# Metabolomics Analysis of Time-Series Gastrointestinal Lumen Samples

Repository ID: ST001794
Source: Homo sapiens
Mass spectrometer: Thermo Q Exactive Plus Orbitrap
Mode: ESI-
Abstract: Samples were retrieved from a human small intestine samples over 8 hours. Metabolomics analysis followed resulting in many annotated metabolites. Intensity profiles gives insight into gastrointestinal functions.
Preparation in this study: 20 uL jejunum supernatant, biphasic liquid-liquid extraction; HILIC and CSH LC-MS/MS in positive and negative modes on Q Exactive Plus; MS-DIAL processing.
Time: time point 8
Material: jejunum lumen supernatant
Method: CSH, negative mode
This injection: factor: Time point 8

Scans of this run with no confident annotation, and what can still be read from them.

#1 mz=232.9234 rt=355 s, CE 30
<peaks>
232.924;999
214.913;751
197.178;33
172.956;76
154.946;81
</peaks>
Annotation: Reads as inorganic or metal-containing ion.

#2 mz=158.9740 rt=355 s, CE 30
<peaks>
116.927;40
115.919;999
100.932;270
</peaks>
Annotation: Reads as inorganic or metal-containing ion.

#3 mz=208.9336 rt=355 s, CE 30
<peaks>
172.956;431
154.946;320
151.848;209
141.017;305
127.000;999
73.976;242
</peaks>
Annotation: Reads as inorganic or metal-containing ion. A better scan would help confirm this.

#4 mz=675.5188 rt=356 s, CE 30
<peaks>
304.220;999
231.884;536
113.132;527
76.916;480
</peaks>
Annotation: The ion is C41H71O7-. A better scan would help confirm this.

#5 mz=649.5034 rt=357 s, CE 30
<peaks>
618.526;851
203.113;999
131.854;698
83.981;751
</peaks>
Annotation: Reads as inorganic or metal-containing ion.

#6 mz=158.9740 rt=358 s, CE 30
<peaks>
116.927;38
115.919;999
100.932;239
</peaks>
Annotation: Reads as inorganic or metal-containing ion.

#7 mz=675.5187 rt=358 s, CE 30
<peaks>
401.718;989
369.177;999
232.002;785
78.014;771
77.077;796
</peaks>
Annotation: The ion is C41H71O7-. A better scan would help confirm this. Much of the strong signal is not assigned to this ion.

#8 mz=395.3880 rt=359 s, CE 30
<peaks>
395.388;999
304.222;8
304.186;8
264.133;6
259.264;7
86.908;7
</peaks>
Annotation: Ion formula probably C26H51O2-.

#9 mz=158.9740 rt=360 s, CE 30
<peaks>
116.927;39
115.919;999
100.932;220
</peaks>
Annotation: Reads as inorganic or metal-containing ion.

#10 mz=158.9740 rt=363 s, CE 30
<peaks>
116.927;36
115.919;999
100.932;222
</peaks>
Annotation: Reads as inorganic or metal-containing ion.

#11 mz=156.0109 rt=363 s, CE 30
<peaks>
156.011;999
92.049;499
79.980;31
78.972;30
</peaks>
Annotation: Ranked ion formulas (unconfirmed): C6H6NO2S-, score 0.66. Top candidate: [M-H]- of C6H7NO2S.

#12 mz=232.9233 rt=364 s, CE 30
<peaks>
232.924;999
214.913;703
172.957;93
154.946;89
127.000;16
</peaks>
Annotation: Reads as inorganic or metal-containing ion.

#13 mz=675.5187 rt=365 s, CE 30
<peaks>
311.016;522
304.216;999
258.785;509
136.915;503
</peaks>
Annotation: The ion is C41H71O7-. A better scan would help confirm this. Much of the strong signal is not assigned to this ion.

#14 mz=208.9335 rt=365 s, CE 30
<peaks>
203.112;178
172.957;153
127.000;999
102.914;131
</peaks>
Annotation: Reads as inorganic or metal-containing ion. A better scan would help confirm this.

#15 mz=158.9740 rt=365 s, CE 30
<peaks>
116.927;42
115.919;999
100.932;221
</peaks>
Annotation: Reads as inorganic or metal-containing ion.

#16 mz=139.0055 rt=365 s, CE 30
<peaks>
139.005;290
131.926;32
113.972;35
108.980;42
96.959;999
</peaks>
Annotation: Reads as inorganic or metal-containing ion.

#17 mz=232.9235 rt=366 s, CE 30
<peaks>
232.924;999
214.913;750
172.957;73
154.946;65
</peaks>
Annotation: Reads as inorganic or metal-containing ion.

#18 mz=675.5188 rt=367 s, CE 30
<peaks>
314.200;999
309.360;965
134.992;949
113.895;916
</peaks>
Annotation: The ion is C41H71O7-. A better scan would help confirm this.

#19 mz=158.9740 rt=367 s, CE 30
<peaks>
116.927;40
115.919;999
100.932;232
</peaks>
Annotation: Reads as inorganic or metal-containing ion.
